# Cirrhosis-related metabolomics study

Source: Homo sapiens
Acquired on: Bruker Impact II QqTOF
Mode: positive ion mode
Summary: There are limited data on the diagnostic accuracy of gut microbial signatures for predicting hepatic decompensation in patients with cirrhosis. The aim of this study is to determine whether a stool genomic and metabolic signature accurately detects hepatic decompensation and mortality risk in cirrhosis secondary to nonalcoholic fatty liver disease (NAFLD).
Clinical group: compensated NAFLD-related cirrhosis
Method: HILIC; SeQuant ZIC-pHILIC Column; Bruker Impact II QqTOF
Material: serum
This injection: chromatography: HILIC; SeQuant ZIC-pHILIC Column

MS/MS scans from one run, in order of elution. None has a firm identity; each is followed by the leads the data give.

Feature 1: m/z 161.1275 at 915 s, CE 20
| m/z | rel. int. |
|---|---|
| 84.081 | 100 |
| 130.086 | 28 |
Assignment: Ion formula C7H17N2O2+; adduct and structure open. Confidence 1.00.
Assigned peaks: 84.081 C5H10N+ (loss of C2H7NO2) | 130.086 C6H12NO2+ (loss of CH5N)

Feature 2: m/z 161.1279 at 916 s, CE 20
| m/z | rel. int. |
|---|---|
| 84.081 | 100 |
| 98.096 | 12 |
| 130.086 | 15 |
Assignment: Ion formula C7H17N2O2+; adduct and structure open. Class: Carboxylic acids and derivatives. Confidence 1.00.
Assigned peaks: 84.081 C5H10N+ (loss of C2H7NO2) | 98.096 C6H12N+ (loss of CH5NO2) | 130.086 C6H12NO2+ (loss of CH5N)

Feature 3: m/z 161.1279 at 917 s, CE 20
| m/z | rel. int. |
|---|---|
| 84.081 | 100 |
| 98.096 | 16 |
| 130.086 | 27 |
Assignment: Ion formula C7H17N2O2+; adduct and structure open. Class: Carboxylic acids and derivatives. Confidence 1.00.
Assigned peaks: 84.081 C5H10N+ (loss of C2H7NO2) | 98.096 C6H12N+ (loss of CH5NO2) | 130.086 C6H12NO2+ (loss of CH5N)

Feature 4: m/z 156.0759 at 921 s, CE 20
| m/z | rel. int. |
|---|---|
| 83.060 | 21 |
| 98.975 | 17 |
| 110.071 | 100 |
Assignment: Tentatively histidine, NC(Cc1c[nH]cn1)C(=O)O (C6H9N3O2, [M+H]+). Class: Carboxylic acids and derivatives. Confidence 0.69.
Ranked candidates for C6H9N3O2 [M+H]+: histidine, NC(Cc1c[nH]cn1)C(=O)O 0.69 | something else 0.31
Assigned peaks: 83.060 C4H7N2+ (loss of C2H3NO2) | 110.071 C5H8N3+ (loss of CH2O2)

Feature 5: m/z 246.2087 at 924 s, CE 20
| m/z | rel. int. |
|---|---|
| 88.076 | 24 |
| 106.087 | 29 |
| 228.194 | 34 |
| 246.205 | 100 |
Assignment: Best ion formula, uncertain: C13H28NO3+. Confidence 0.81.
Ranked candidates: N,N-bis(2-hydroxyethyl)nonanamide, CCCCCCCCC(=O)N(CCO)CCO as [M+H]+ 0.05 | Tridecanoic acid, 13-oxo-, O=CCCCCCCCCCCCC(=O)O as [M+NH4]+ 0.04 | N-(1,3-dihydroxybutan-2-yl)nonanamide, CCCCCCCCC(=O)NC(CO)C(C)O as [M+H]+ 0.03 | something else 0.88
Assigned peaks: 88.076 C4H10NO+ (loss of C9H18O2) | 106.087 C4H12NO2+ (loss of C9H16O) | 228.194 C13H26NO2+ (loss of H2O) | 246.205 C13H28NO3+ precursor

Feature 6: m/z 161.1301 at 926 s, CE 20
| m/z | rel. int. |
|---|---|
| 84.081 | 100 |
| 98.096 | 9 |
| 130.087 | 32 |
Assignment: Ion formula C7H17N2O2+; adduct and structure open. Class: Carboxylic acids and derivatives. Confidence 1.00.
Assigned peaks: 84.081 C5H10N+ (loss of C2H7NO2) | 98.096 C6H12N+ (loss of CH5NO2) | 130.087 C6H12NO2+ (loss of CH5N)

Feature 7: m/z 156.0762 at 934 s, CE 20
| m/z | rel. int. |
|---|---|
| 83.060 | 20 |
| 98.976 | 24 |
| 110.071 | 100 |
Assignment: Tentatively histidine, NC(Cc1c[nH]cn1)C(=O)O (C6H9N3O2, [M+H]+). Confidence 0.69.
Ranked candidates for C6H9N3O2 [M+H]+: histidine, NC(Cc1c[nH]cn1)C(=O)O 0.69 | something else 0.31
Assigned peaks: 83.060 C4H7N2+ (loss of C2H3NO2) | 110.071 C5H8N3+ (loss of CH2O2)

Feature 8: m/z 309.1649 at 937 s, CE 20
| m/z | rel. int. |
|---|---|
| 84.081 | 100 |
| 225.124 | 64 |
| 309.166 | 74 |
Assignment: Ion formula C12H25N2O7+; adduct and structure open. A better scan would help confirm this. Confidence 0.98.
Ranked candidates for C12H24N2O7 [M+H]+: fructosyl-lysine, NC(CCCCNCC(=O)C(O)C(O)C(O)CO)C(=O)O 0.27 | something else 0.73
Assigned peaks: 84.081 C5H10N+ | 225.124 C11H17N2O3+ (loss of CH8O4) | 309.166 C12H25N2O7+ precursor

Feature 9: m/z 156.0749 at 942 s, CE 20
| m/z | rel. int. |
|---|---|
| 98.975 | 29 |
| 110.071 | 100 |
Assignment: Tentatively histidine, NC(Cc1c[nH]cn1)C(=O)O (C6H9N3O2, [M+H]+). Class: Carboxylic acids and derivatives. Confidence 0.69.
Ranked candidates for C6H9N3O2 [M+H]+: histidine, NC(Cc1c[nH]cn1)C(=O)O 0.69 | something else 0.31
Assigned peaks: 110.071 C5H8N3+ (loss of CH2O2)

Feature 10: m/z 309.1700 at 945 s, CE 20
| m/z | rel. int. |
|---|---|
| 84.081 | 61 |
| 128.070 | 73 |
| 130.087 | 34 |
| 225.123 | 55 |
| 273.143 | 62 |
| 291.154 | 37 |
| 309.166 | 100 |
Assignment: Tentatively fructosyl-lysine, NC(CCCCNCC(=O)C(O)C(O)C(O)CO)C(=O)O (C12H24N2O7, [M+H]+). Confidence 0.56.
Ranked candidates for C12H24N2O7 [M+H]+: fructosyl-lysine, NC(CCCCNCC(=O)C(O)C(O)C(O)CO)C(=O)O 0.56 | NC(CCCCNC(C=O)C(O)C(O)C(O)CO)C(=O)O 0.04 | something else 0.40
Assigned peaks: 84.081 C5H10N+ | 128.070 C6H10NO2+ (loss of C6H15NO5) | 130.087 C6H12NO2+ (loss of C6H13NO5) | 225.123 C11H17N2O3+ (loss of CH8O4) | 273.143 C12H21N2O5+ (loss of 2 H2O) | 291.154 C12H23N2O6+ (loss of H2O) | 309.166 C12H25N2O7+ precursor

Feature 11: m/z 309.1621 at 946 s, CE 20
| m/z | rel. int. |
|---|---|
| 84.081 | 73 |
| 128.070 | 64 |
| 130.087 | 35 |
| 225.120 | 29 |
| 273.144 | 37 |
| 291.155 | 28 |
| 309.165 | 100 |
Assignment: Ion formula C12H25N2O7+; adduct and structure open. A better scan would help confirm this. Confidence 0.97.
Ranked candidates for C12H24N2O7 [M+H]+: fructosyl-lysine, NC(CCCCNCC(=O)C(O)C(O)C(O)CO)C(=O)O 0.27 | something else 0.73
Assigned peaks: 84.081 C5H10N+ | 128.070 C6H10NO2+ (loss of C6H15NO5) | 130.087 C6H12NO2+ (loss of C6H13NO5) | 273.144 C12H21N2O5+ (loss of 2 H2O) | 291.155 C12H23N2O6+ (loss of H2O) | 309.165 C12H25N2O7+ precursor

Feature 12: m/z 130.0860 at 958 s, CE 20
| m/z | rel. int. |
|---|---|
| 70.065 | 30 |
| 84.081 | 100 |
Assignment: C6H12NO2+; most likely C6H11NO2 as [M+H]+. No structure assigned. Class: Carboxylic acids and derivatives. Confidence 0.97.
Assigned peaks: 70.065 C4H8N+ (loss of C2H4O2) | 84.081 C5H10N+ (loss of CH2O2)

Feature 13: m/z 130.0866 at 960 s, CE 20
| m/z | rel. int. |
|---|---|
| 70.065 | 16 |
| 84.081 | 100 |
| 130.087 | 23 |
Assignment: C6H12NO2+; most likely C6H11NO2 as [M+H]+. No structure assigned. Class: Carboxylic acids and derivatives. Confidence 0.97.
Assigned peaks: 70.065 C4H8N+ (loss of C2H4O2) | 84.081 C5H10N+ (loss of CH2O2) | 130.087 C6H12NO2+ precursor

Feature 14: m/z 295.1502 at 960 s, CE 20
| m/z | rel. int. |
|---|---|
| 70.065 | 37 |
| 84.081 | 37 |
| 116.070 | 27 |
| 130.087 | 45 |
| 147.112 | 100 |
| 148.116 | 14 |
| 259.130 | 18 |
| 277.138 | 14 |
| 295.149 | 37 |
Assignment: C11H23N2O7+; most likely C11H22N2O7 as [M+H]+. No structure assigned. A better scan would help confirm this. Confidence 0.87.
Assigned peaks: 70.065 C4H8N+ | 84.081 C5H10N+ | 116.070 C5H10NO2+ (loss of C6H13NO5) | 130.087 C6H12NO2+ (loss of C5H11NO5) | 147.112 C6H15N2O2+ (loss of C5H8O5) | 259.130 C11H19N2O5+ (loss of 2 H2O) | 277.138 C11H21N2O6+ (loss of H2O) | 295.149 C11H23N2O7+ precursor

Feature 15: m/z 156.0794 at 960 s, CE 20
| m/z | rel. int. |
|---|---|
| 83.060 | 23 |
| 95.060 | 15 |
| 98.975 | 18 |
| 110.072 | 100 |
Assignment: Tentatively histidine, NC(Cc1c[nH]cn1)C(=O)O or a related isomer (C6H9N3O2, [M+H]+). Class: Carboxylic acids and derivatives. Confidence 0.58.
Ranked candidates for C6H9N3O2 [M+H]+: histidine, NC(Cc1c[nH]cn1)C(=O)O 0.29 | 3-Imidazolyl-alanine, NC(Cc1ncc[nH]1)C(=O)O 0.04 | something else 0.67
Assigned peaks: 83.060 C4H7N2+ (loss of C2H3NO2) | 95.060 C5H7N2+ (loss of CH3NO2) | 110.072 C5H8N3+ (loss of CH2O2)
